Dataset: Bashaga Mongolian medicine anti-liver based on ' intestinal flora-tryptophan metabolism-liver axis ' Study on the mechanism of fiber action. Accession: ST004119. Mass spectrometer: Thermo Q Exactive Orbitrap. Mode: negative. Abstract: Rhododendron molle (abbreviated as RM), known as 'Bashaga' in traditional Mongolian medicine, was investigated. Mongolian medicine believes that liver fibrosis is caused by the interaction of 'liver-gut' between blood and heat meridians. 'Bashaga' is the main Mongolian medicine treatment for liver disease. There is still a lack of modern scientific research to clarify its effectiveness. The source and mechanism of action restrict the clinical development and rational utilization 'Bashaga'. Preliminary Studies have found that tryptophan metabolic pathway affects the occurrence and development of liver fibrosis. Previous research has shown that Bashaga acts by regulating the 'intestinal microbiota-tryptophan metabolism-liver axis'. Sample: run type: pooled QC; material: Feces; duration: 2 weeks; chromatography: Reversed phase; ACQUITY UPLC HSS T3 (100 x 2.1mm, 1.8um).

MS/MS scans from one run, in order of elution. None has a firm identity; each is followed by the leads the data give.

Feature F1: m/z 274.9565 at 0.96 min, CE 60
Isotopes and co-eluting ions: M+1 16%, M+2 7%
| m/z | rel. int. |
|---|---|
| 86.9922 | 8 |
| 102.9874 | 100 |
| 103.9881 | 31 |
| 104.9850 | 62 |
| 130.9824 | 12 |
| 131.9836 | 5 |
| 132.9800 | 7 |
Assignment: Likely inorganic or metal-containing ion. Confidence 0.80.

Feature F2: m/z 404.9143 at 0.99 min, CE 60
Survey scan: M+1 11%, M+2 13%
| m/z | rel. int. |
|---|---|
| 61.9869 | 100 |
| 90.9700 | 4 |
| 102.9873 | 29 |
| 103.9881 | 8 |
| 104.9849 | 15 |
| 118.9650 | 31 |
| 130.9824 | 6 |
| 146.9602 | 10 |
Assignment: Likely inorganic or metal-containing ion. Confidence 0.65.

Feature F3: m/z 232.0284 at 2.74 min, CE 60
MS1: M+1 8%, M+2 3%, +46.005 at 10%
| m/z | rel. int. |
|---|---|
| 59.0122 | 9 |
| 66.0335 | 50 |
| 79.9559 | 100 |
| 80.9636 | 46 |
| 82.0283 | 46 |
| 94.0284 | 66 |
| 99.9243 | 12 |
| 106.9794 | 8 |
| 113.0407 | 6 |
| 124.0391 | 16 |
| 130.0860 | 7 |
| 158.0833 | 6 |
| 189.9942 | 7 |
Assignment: Small ions: 113.0407 C9H5-. No confident formula. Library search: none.
